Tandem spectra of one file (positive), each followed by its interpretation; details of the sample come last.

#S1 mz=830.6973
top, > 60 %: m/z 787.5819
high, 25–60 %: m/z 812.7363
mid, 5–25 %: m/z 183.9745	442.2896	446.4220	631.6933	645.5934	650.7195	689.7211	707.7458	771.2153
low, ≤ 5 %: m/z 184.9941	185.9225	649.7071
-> Best ion formula, uncertain: C48H97NO7P+. This scan alone may not settle the call. Much of the strong signal is not assigned to this ion. Observed at 3773 s.

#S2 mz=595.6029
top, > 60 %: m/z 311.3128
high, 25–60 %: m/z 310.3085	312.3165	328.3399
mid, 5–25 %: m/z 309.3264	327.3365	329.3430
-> Best ion formula, uncertain: C38H77N2O2+. What was isolated is the M+2 isotope of that ion. Observed at 3773 s.

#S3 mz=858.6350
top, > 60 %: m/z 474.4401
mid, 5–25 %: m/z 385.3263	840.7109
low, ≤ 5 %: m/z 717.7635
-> The ion is C51H89NO7P+. This scan alone may not settle the call. Observed at 3787 s.

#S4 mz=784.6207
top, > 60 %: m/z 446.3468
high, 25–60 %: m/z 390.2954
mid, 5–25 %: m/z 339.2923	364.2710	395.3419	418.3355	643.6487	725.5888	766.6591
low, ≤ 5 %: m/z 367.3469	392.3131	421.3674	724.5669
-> The ion is C45H87NO7P+. This scan alone may not settle the call. Observed at 3796 s.

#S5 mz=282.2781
top, > 60 %: m/z 282.2789 [precursor]
high, 25–60 %: m/z 247.2419 [C18H31+ (H2O + NH3 lost)]	265.2523 [C18H33O+ (NH3 lost)]
mid, 5–25 %: m/z 95.0852 [C7H11+]	97.1008 [C7H13+]	109.1009 [C8H13+]	111.1166 [C8H15+]	114.0911 [C6H12NO+]	121.1010 [C9H13+]	128.1069 [C7H14NO+]	135.1167 [C10H15+]	142.1225 [C8H16NO+]	149.1323 [C11H17+]	163.1479
-> A weak lead: FA 18:1 amide, C18H35NO, [M+H]+. Estimated probability 0.61. Observed at 3797 s.

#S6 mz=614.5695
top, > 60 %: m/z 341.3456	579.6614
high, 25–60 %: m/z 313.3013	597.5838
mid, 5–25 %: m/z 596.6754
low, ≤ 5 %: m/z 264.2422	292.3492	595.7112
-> Best ion formula, uncertain: C37H76NO5+. This scan alone may not settle the call. Much of the strong signal is not assigned to this ion. Observed at 3804 s.

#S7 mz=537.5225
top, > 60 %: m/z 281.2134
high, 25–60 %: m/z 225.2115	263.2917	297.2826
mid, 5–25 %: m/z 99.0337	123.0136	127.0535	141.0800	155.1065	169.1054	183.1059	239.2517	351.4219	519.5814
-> Best ion formula, uncertain: C35H69O3+. Another ion of the same compound would help confirm this. Observed at 3805 s.

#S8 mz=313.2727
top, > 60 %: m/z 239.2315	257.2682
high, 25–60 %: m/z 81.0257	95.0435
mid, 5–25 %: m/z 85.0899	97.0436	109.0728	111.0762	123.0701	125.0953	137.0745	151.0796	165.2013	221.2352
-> Best ion formula, uncertain: C19H37O3+. This scan alone may not settle the call. Observed at 3806 s.

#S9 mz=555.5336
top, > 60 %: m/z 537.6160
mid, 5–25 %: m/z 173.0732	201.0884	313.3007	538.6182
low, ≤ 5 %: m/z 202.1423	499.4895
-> Best ion formula, uncertain: C35H71O4+. This scan alone may not settle the call. Observed at 3808 s.

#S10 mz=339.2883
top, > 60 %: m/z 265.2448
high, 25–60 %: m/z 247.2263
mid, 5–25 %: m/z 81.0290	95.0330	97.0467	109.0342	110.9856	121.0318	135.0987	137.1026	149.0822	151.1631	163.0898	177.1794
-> Best ion formula, uncertain: C21H39O3+. This scan alone may not settle the call. Observed at 3809 s.

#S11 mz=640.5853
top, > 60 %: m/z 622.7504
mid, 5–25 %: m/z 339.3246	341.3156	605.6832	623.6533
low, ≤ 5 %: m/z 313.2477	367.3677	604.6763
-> Best ion formula, uncertain: C39H78NO5+. Much of the strong signal is not assigned to this ion. Observed at 3813 s.

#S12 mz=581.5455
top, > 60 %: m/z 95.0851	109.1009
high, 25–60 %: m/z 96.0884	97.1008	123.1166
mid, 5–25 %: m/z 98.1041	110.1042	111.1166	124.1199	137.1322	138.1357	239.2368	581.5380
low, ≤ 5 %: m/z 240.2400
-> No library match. No confident formula. Small ions: 137.1322 C10H17+, 123.1166 C9H15+, 111.1166 C8H15+, 109.1009 C8H13+, 97.1008 C7H13+, 95.0851 C7H11+. Observed at 3813 s.

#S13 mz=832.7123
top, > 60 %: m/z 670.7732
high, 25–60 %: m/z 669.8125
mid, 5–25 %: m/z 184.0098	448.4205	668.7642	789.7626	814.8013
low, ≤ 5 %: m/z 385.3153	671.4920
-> Best ion formula, uncertain: C48H96NO9+. What was isolated is the M+2 isotope of that ion. Observed at 3816 s.

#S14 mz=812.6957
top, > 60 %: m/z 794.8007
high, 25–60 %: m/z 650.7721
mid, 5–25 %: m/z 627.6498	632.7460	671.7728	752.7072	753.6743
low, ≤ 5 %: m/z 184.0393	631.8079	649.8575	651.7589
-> The ion is C48H94NO8+. This scan alone may not settle the call. Much of the strong signal is not assigned to this ion. Observed at 3817 s.

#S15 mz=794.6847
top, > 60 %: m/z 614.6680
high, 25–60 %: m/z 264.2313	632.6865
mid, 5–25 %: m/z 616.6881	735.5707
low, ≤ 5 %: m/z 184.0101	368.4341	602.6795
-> The ion is C48H92NO7+. This scan alone may not settle the call. Observed at 3817 s.

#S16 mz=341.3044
top, > 60 %: m/z 341.3043 [precursor]
mid, 5–25 %: m/z 95.0851 [C7H11+]	97.1008 [C7H13+]	109.1009 [C8H13+]	123.1167 [C9H15+]	285.2784 [C18H37O2+ (C3H4O lost)]
low, ≤ 5 %: m/z 103.0752 [C5H11O2+]	111.1165 [C8H15+]	121.1008 [C9H13+]	125.1324 [C9H17+]	137.1323 [C10H17+]	249.2575 [C18H33+ (C3H8O3 lost)]	267.2681 [C18H35O+ (C3H6O2 lost)]	324.9862
-> The ion is C21H41O3+. This scan alone may not settle the call. Estimated probability 0.95. Observed at 3822 s.

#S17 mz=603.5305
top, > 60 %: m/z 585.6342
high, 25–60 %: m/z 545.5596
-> Best ion formula, uncertain: C37H72NaO4+. This scan alone may not settle the call. Observed at 3825 s.

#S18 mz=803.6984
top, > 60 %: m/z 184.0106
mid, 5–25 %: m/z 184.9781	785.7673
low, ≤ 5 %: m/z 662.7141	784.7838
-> Best ion formula, uncertain: C46H96N2O6P+. Observed at 3827 s.

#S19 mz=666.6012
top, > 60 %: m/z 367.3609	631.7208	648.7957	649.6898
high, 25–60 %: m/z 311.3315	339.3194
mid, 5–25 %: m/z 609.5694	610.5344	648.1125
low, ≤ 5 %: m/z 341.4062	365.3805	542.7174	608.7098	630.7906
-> The ion is C41H80NO5+. This scan alone may not settle the call. Much of the strong signal is not assigned to this ion. Observed at 3829 s.

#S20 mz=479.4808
top, > 60 %: m/z 479.4822 [precursor]
high, 25–60 %: m/z 425.4354 [C28H57O2+ (C4H6 lost)]
mid, 5–25 %: m/z 95.0852 [C7H11+]	97.1009 [C7H13+]	109.1010 [C8H13+]	111.1167 [C8H15+]	123.1168 [C9H15+]
low, ≤ 5 %: m/z 125.1323 [C9H17+]	135.1168 [C10H15+]	137.1324 [C10H17+]	139.1117 [C9H15O+]	149.1324 [C11H17+]	153.1274 [C10H17O+]	405.4090 [C28H53O+ (C4H10O lost)]
-> Best ion formula, uncertain: C32H63O2+. Estimated probability 0.58. Observed at 3832 s.

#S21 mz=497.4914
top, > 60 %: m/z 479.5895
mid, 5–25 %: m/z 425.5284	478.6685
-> Best ion formula, uncertain: C32H65O3+. This scan alone may not settle the call. Observed at 3833 s.

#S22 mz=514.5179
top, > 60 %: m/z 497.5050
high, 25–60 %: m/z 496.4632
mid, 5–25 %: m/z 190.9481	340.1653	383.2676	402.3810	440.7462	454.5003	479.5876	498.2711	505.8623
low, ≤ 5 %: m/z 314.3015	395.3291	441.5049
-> Best ion formula, uncertain: C32H68NO3+. This scan alone may not settle the call. Observed at 3834 s.

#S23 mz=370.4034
top, > 60 %: m/z 282.3272	283.2917	300.3258 [C19H42NO+ (C5H10 lost)]
mid, 5–25 %: m/z 284.3100	352.4143
low, ≤ 5 %: m/z 268.3061	326.3835
-> The ion is C24H52NO+. This scan alone may not settle the call. Estimated probability 0.97. Observed at 3836 s.

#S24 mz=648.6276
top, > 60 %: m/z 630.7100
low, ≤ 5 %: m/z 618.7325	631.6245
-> Best ion formula, uncertain: C42H82NO3+. Much of the strong signal is not assigned to this ion. Observed at 3837 s.

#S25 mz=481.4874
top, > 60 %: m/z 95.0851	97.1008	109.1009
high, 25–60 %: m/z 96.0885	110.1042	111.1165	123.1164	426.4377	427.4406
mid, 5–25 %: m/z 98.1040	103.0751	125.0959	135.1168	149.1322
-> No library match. No confident formula. Small ions: 149.1322 C11H17+, 135.1168 C10H15+, 125.0959 C8H13O+, 123.1164 C9H15+, 111.1165 C8H15+, 109.1009 C8H13+, 103.0751 C5H11O2+, 97.1008 C7H13+, 95.0851 C7H11+. Observed at 3837 s.

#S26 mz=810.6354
top, > 60 %: m/z 337.2737 [C21H37O3+]
high, 25–60 %: m/z 146.9817	184.0732 [C5H15NO4P+]	419.3517 [C27H47O3+]
mid, 5–25 %: m/z 95.0852 [C7H11+]	264.2684 [C18H34N+]	339.2889 [C21H39O3+]	365.3046 [C23H41O3+]	376.3939 [C26H50N+]	393.3359 [C25H45O3+]	474.3706 [C26H53NO4P+]	605.6024 [C44H77+]	627.5212	751.5627 [C44H80O7P+ (C3H9N lost)]
-> Best ion formula, uncertain: C47H89NO7P+. Estimated probability 0.59. Observed at 3846 s.

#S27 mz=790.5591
top, > 60 %: m/z 184.0357 [C4H11NO5P+]
high, 25–60 %: m/z 605.6340
mid, 5–25 %: m/z 185.0072 [C7H5O6+]
low, ≤ 5 %: m/z 186.0659	649.7222	665.6345	666.6917	731.6754	772.7626
-> Ion C42H81NO10P+, likely [M+H]+ of C42H80NO10P; structure open. Class: Glycerophospholipids. This scan alone may not settle the call. Estimated probability 0.87. Observed at 3847 s.

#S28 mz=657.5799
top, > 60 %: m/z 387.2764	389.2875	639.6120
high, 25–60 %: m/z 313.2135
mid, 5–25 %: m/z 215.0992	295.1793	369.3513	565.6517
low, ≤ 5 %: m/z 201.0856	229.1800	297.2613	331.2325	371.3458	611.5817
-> The ion is C43H77O4+. This scan alone may not settle the call. Much of the strong signal is not assigned to this ion. Observed at 3848 s.

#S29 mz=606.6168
top, > 60 %: m/z 266.2842 [C18H36N+]
high, 25–60 %: m/z 267.2874	340.3574 [C22H46NO+]
mid, 5–25 %: m/z 284.2946 [C18H38NO+]	341.3604	588.6074 [C40H78NO+ (H2O lost)]	589.6113
low, ≤ 5 %: m/z 95.0852	97.1009	109.1009	285.2982
-> Ion C40H80NO2+, likely [M+H]+ of C40H79NO2; structure open. This scan alone may not settle the call. Estimated probability 0.82. Observed at 3853 s.
Ranked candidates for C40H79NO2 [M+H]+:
N-[(E,2S,3R)-3-hydroxyoctadec-4-en-2-yl]docosanamide, CCCCCCCCCCCCCC=CC(O)C(C)NC(=O)CCCCCCCCCCCCCCCCCCCCC 0.27
not listed 0.73

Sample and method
Organism or sample type: Homo sapiens
Mass spectrometer: LTQ Orbitrap Velos
Sample: time: 18 hours; method: lipidomics, positive mode; material: Calu-3 2B4 cells; treatment: mock infection
Project: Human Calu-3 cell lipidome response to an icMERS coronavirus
